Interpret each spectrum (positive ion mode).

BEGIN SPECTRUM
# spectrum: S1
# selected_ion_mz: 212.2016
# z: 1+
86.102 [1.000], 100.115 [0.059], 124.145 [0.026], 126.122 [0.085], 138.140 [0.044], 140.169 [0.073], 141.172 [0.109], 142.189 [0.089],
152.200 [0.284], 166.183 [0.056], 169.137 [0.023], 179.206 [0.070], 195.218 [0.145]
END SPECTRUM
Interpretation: Best ion formula, uncertain: C13H26NO+. A better scan would help confirm this. Some main peaks are unassigned, so the spectrum may be mixed. RT 31.4 min.

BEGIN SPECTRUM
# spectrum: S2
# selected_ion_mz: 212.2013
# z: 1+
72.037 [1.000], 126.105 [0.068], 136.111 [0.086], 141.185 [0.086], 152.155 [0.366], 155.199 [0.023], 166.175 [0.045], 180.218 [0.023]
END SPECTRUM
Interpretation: Best ion formula, uncertain: C13H26NO+. Some main peaks are unassigned, so the spectrum may be mixed. RT 31.6 min.

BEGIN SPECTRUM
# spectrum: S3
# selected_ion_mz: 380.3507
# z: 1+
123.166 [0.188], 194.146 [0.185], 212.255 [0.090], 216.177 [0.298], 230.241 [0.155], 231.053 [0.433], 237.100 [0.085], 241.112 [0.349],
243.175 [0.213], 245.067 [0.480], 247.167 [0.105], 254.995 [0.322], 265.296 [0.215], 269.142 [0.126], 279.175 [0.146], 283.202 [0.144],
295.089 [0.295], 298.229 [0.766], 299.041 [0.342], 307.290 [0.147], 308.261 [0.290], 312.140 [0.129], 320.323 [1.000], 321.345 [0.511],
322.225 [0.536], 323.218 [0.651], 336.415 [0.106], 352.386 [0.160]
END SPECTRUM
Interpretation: Best ion formula, uncertain: C22H47NNaO2+. This ion alone may not settle the call. Some main peaks are unassigned, so the spectrum may be mixed. RT 31.5 min.

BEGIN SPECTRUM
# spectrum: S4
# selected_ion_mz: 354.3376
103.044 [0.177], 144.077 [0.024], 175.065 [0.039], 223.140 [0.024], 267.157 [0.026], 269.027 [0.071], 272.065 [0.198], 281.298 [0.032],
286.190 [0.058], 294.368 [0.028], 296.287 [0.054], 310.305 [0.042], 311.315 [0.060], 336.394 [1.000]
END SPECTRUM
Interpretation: Best ion formula, uncertain: C22H44NO2+. Some main peaks are unassigned, so the spectrum may be mixed. RT 31.6 min.

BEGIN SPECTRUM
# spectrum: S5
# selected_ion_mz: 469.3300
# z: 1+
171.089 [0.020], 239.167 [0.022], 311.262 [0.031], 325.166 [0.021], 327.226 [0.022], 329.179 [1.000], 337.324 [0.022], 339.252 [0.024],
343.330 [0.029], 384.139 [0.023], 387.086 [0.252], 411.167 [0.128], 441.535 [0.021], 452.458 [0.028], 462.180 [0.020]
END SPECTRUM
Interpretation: Best ion formula, uncertain: C28H46NaO4+. A better scan would help confirm this. Some main peaks are unassigned, so the spectrum may be mixed. RT 31.5 min.

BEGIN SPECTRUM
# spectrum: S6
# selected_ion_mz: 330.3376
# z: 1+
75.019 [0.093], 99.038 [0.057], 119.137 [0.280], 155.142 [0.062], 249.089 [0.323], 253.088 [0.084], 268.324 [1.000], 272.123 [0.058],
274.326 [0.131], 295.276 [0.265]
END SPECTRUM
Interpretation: Best ion formula, uncertain: C20H44NO2+. Some main peaks are unassigned, so the spectrum may be mixed. RT 31.4 min.

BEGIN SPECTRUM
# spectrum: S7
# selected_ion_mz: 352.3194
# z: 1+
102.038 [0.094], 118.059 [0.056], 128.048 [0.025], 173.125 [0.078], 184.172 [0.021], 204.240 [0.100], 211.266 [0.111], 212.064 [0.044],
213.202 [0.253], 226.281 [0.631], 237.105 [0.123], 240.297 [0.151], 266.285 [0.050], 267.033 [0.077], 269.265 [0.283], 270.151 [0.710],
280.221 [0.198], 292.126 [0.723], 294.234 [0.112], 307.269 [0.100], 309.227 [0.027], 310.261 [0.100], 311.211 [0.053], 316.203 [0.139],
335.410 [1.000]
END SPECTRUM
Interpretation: Best ion formula, uncertain: C20H43NNaO2+. This ion alone may not settle the call. Some main peaks are unassigned, so the spectrum may be mixed. RT 31.5 min.

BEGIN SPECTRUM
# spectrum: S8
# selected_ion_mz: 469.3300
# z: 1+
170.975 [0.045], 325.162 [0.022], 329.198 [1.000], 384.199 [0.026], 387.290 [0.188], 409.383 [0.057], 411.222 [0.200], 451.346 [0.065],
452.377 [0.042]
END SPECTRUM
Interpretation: Best ion formula, uncertain: C28H46NaO4+. A better scan would help confirm this. Some main peaks are unassigned, so the spectrum may be mixed. RT 31.6 min.

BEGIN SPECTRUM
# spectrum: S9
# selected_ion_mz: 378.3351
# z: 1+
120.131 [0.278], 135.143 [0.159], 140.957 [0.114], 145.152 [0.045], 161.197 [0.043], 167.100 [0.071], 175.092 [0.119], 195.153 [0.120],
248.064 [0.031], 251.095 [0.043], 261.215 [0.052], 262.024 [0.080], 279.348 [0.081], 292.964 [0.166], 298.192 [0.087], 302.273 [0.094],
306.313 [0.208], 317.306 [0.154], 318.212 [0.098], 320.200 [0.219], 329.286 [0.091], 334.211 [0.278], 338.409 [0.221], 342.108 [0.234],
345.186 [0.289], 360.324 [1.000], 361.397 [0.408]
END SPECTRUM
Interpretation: The ion is C22H45NNaO2+. This ion alone may not settle the call. Some main peaks are unassigned, so the spectrum may be mixed. RT 31.5 min.

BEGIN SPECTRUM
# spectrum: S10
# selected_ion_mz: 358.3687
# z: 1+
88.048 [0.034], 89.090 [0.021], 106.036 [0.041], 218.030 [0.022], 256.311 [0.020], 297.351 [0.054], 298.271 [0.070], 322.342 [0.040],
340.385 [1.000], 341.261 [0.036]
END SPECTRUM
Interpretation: Best ion formula, uncertain: C22H48NO2+. RT 31.5 min.

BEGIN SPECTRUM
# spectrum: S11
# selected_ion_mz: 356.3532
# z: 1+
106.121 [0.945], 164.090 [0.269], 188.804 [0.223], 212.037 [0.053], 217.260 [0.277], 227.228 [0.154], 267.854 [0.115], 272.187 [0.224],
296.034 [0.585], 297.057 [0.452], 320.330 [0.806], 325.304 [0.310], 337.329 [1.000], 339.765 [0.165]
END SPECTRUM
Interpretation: The ion is C22H46NO2+. Some main peaks are unassigned, so the spectrum may be mixed. RT 31.4 min.

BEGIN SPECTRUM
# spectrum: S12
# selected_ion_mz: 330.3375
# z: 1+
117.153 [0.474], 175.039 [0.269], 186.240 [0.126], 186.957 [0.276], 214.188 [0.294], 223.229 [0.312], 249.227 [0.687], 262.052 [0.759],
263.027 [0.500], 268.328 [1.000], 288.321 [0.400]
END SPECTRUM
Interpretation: Best ion formula, uncertain: C20H44NO2+. Some main peaks are unassigned, so the spectrum may be mixed. RT 31.6 min.

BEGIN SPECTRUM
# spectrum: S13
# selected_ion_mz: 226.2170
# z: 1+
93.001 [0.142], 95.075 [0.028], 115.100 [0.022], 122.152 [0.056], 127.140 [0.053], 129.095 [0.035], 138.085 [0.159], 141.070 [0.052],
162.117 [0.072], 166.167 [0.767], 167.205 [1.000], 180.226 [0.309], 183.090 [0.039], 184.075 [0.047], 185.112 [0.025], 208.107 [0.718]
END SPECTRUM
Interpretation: Best ion formula, uncertain: C14H28NO+. A better scan would help confirm this. Some main peaks are unassigned, so the spectrum may be mixed. RT 31.6 min.

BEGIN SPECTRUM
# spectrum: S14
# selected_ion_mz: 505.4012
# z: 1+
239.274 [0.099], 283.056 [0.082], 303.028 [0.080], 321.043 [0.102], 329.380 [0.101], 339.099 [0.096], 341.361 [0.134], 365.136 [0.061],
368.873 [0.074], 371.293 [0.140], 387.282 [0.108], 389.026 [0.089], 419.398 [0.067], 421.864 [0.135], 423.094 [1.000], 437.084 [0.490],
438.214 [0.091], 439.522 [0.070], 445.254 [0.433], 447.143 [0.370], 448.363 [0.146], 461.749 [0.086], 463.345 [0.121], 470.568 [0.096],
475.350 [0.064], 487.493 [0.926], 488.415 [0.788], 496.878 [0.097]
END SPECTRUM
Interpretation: Best ion formula, uncertain: C30H53N2O4+. A better scan would help confirm this. Some main peaks are unassigned, so the spectrum may be mixed. RT 31.4 min.

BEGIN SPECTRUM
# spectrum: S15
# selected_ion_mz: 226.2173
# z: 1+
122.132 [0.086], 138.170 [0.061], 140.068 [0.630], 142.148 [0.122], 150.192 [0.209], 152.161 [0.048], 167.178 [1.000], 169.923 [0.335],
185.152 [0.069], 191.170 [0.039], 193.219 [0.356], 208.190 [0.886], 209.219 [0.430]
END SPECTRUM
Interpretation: Best ion formula, uncertain: C14H28NO+. A better scan would help confirm this. Some main peaks are unassigned, so the spectrum may be mixed. RT 31.4 min.

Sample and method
Organism or sample type: Homo sapiens
Instrument: LTQ Orbitrap Velos
This injection: material: cells; time: 48 h; strain: HEK293T; treatment: viral protein M plasmid
Data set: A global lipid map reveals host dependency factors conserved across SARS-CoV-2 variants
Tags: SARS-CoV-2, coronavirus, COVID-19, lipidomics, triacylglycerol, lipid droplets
